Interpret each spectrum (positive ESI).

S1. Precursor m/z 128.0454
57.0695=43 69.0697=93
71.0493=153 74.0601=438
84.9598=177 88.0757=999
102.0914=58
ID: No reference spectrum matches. No formula scored well. Small ions: 71.0493 C4H7O+. Eluted at 733 s.

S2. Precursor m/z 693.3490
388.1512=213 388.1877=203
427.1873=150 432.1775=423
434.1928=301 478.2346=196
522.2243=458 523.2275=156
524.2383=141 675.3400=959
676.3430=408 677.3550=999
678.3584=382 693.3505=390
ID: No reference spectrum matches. Ranked ion formulas (unconfirmed): C35H54N2O10P+ (score 0.39, explains 84%); C37H49N4O9+ (score 0.21, explains 80%). Losses from the precursor: H2O to 675.3400. Eluted at 742 s.

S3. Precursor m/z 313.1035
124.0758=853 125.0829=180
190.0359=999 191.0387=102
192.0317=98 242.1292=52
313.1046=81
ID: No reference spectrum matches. No formula scored well. Small ions: 124.0758 C7H10NO+. Eluted at 745 s.

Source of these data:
Organism: Streptomyces
Acquired on: maXis
Preparation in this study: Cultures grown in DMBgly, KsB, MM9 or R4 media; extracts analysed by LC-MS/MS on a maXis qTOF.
This injection: strain: SW4; medium: R4
Title: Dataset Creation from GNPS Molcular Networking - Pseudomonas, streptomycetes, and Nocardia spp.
